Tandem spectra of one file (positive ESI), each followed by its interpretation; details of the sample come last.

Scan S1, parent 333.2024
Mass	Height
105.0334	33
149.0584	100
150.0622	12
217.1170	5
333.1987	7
Best ion formula, uncertain: C18H30NaO4+. This ion alone may not settle the call. Confidence 0.78. It comes off at 5.6 min.
Fragment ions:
  105.0334 C7H5O+

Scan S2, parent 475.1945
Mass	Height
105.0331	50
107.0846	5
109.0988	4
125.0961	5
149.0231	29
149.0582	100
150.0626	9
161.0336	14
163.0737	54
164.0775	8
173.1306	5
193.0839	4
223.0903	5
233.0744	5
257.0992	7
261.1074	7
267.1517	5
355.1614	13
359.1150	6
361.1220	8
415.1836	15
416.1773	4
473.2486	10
Ion C25H31O9+, likely [M+H]+ of C25H30O9; structure open. This ion alone may not settle the call. Confidence 0.73. It comes off at 5.7 min.
Fragment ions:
  359.1150 C19H19O7+ (C6H12O2 lost)
  257.0992 C19H13O+
  149.0582 C9H9O2+
  149.0231 C8H5O3+
  125.0961 C8H13O+
  107.0846 C8H11+
  105.0331 C7H5O+

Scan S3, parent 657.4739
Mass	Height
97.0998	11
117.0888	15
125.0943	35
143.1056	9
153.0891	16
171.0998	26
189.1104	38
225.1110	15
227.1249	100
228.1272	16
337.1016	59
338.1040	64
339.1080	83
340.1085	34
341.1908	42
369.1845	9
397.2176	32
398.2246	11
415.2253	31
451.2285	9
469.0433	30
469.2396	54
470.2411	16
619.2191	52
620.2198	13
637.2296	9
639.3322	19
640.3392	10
By mass alone: 97.0998 C7H13+. It comes off at 6.0 min.

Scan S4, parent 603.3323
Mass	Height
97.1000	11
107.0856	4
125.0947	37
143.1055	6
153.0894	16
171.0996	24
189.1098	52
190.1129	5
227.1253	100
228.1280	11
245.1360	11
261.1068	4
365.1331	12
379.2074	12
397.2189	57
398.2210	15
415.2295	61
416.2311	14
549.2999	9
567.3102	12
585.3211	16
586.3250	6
Best ion formula, uncertain: C30H51O12+. This ion alone may not settle the call. Much of the strong signal is not assigned to this ion. It comes off at 5.8 min.

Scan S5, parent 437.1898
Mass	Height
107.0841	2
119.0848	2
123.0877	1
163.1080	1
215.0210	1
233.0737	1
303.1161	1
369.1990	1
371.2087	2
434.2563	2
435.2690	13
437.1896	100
Best ion formula, uncertain: C24H30NaO6+. This scan alone may not settle the call. It comes off at 5.8 min.

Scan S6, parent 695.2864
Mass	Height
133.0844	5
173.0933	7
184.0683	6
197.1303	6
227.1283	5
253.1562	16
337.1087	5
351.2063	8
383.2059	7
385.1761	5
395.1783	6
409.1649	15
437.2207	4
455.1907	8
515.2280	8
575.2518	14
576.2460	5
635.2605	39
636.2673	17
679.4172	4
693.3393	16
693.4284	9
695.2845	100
Best ion formula, uncertain: C32H48NaO15+. This scan alone may not settle the call. Confidence 0.77. It comes off at 5.6 min.
Fragment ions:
  695.2845 C32H48NaO15+ (precursor)
  515.2280 C26H36NaO9+ (C6H12O6 lost)
  437.2207 C23H33O8+
  173.0933 C10H14NaO+
  133.0844 C6H13O3+

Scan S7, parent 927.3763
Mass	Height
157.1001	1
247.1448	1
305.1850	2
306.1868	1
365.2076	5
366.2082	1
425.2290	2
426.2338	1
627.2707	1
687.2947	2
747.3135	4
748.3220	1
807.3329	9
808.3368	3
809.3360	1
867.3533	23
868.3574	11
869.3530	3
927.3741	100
Precursor loses C2H4O2 to 867.3533, C6H12O6 to 747.3135. It comes off at 5.9 min.

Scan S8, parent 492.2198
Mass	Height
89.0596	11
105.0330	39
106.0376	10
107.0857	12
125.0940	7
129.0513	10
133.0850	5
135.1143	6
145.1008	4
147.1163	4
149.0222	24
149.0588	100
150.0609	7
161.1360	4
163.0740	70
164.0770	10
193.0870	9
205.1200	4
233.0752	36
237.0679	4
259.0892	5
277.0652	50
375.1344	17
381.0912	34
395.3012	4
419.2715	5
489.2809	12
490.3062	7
Ion C25H34NO9+, likely [M+NH4]+ of C25H30O9; structure open. This ion alone may not settle the call. Confidence 0.71. It comes off at 5.7 min.
Fragment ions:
  193.0870 C11H13O3+
  163.0740 C10H11O2+
  149.0588 C9H9O2+
  149.0222 C8H5O3+
  147.1163 C11H15+
  145.1008 C11H13+
  133.0850 C6H13O3+
  107.0857 C8H11+
  105.0330 C7H5O+
  89.0596 C4H9O2+

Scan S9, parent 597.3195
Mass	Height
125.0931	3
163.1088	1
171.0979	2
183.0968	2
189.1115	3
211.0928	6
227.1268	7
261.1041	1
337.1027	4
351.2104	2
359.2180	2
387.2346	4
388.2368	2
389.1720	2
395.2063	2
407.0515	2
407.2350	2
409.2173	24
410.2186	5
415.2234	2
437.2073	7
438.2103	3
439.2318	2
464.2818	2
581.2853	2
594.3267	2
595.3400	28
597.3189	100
Best ion formula, uncertain: C29H50NaO11+. This ion alone may not settle the call. Confidence 0.65. It comes off at 5.8 min.
Fragment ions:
  597.3189 C29H50NaO11+ (precursor)
  437.2073 C19H33O11+ (C10H17Na lost)
  409.2173 C20H34NaO7+ (C9H16O4 lost)
  359.2180 C20H32NaO4+
  211.0928 C9H16NaO4+
  189.1115 C9H17O4+
  171.0979 C7H16NaO3+
  163.1088 C9H16NaO+
  125.0931 C6H14NaO+

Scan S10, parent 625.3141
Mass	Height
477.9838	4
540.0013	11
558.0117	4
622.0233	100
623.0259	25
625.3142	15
Best ion formula, uncertain: C30H50NaO12+. This scan alone may not settle the call. Much of the strong signal is not assigned to this ion. It comes off at 5.8 min.

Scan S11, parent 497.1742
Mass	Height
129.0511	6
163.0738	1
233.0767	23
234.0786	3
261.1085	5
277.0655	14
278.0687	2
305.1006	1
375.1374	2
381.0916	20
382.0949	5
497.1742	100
Ion C25H30NaO9+, likely [M+Na]+ of C25H30O9; structure open. This scan alone may not settle the call. Confidence 0.79. It comes off at 5.7 min.
Fragment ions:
  497.1742 C25H30NaO9+ (precursor)
  381.0916 C19H18NaO7+ (C6H12O2 lost)
  277.0655 C12H14NaO6+
  261.1085 C13H18NaO4+
  233.0767 C11H14NaO4+
  129.0511 C4H10NaO3+

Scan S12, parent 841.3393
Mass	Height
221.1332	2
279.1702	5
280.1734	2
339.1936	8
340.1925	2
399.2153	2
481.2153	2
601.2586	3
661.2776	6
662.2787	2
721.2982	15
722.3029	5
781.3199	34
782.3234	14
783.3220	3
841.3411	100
Precursor loses C2H4O2 to 781.3199, C6H12O6 to 661.2776. It comes off at 5.7 min.

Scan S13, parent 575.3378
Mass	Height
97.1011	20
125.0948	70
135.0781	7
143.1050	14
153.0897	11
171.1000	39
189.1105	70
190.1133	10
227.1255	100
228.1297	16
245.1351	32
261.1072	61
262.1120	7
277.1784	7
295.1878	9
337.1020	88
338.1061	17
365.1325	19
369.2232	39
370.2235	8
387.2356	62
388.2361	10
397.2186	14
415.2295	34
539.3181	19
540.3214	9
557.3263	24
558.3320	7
Best ion formula, uncertain: C29H51O11+. It comes off at 5.8 min.
Fragment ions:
  539.3181 C29H47O9+ (2 H2O lost)
  415.2295 C21H35O8+ (C8H16O3 lost)
  397.2186 C21H33O7+ (C8H18O4 lost)
  387.2356 C20H35O7+ (C9H16O4 lost)
  295.1878 C17H27O4+
  277.1784 C17H25O3+
  245.1351 C19H17+
  227.1255 C12H19O4+
  189.1105 C9H17O4+
  171.1000 C9H15O3+
  153.0897 C9H13O2+
  125.0948 C8H13O+
  97.1011 C7H13+

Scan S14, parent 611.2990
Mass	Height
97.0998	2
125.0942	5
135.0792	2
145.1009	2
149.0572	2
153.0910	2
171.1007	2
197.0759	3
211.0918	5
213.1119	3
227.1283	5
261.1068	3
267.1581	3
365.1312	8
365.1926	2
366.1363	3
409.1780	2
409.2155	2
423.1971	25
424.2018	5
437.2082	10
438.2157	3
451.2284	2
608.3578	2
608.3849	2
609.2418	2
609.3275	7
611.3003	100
Best ion formula, uncertain: C29H48NaO12+. This scan alone may not settle the call. It comes off at 5.7 min.

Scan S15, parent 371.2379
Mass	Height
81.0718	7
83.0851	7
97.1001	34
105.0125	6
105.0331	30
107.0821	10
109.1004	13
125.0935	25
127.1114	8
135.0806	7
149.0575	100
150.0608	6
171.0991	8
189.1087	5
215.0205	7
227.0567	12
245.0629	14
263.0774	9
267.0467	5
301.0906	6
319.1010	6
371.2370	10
By mass alone: 97.1001 C7H13+, 83.0851 C6H11+, 81.0718 C6H9+. It comes off at 6.2 min.

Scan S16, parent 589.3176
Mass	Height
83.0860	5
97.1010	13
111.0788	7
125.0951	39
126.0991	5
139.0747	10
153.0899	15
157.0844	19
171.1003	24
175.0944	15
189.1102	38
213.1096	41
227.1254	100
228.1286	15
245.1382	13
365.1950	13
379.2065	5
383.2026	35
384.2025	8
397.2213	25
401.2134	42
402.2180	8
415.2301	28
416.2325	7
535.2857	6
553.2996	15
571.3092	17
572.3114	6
The ion is C29H49O12+. Likely class: Glycerolipids. Confidence 1.00. It comes off at 5.7 min.
Fragment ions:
  571.3092 C29H47O11+ (H2O lost)
  553.2996 C29H45O10+ (2 H2O lost)
  535.2857 C29H43O9+ (3 H2O lost)
  415.2301 C21H35O8+ (C8H14O4 lost)
  401.2134 C20H33O8+ (C9H16O4 lost)
  397.2213 C21H33O7+ (C8H16O5 lost)
  383.2026 C20H31O7+
  365.1950 C20H29O6+
  245.1382 C12H21O5+
  171.1003 C9H15O3+
  157.0844 C8H13O3+
  153.0899 C9H13O2+
  139.0747 C8H11O2+
  125.0951 C8H13O+
  111.0788 C7H11O+
  97.1010 C7H13+
  83.0860 C6H11+

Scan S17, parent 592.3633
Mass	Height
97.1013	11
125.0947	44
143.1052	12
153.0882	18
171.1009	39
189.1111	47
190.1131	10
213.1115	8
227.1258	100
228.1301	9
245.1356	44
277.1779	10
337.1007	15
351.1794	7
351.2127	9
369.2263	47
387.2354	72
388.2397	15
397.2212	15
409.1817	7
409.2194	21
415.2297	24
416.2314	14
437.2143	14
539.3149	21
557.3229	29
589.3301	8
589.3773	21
Precursor loses H2O + NH3 to 557.3229. By mass alone: 97.1013 C7H13+. It comes off at 5.7 min.

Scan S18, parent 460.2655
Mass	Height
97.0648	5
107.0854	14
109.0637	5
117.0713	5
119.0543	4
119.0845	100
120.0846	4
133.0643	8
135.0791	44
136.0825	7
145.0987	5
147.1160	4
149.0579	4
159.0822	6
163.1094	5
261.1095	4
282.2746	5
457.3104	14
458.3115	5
Best ion formula, uncertain: C26H38NO6+. This scan alone may not settle the call. Confidence 0.83. It comes off at 5.8 min.
Fragment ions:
  261.1095 C15H17O4+ (C11H21NO2 lost)
  159.0822 C11H11O+
  147.1160 C11H15+
  135.0791 C9H11O+
  133.0643 C9H9O+
  119.0845 C9H11+
  117.0713 C9H9+
  109.0637 C7H9O+
  107.0854 C8H11+
  97.0648 C6H9O+

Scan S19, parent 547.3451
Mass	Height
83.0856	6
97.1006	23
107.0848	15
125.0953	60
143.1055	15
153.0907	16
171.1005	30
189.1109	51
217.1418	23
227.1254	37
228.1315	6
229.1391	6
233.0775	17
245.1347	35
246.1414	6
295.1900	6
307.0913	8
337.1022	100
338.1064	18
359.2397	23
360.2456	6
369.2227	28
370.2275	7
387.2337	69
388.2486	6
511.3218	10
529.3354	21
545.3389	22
Best ion formula, uncertain: C28H51O10+. This scan alone may not settle the call. Confidence 0.62. It comes off at 5.6 min.
Fragment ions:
  529.3354 C28H49O9+ (H2O lost)
  511.3218 C28H47O8+ (2 H2O lost)
  359.2397 C19H35O6+ (C9H16O4 lost)
  295.1900 C17H27O4+
  245.1347 C19H17+
  217.1418 C11H21O4+
  189.1109 C9H17O4+
  171.1005 C9H15O3+
  153.0907 C9H13O2+
  143.1055 C8H15O2+
  125.0953 C8H13O+
  107.0848 C8H11+
  97.1006 C7H13+
  83.0856 C6H11+

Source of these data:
Organism or sample type: Homo sapiens
Acquired on: maXis
Preparation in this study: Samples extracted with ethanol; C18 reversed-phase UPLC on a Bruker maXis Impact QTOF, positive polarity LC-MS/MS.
Material: feces
Clinical group: healthy late preterm infant
Method: C18 RP-UPLC maXis Impact positive mode
Repository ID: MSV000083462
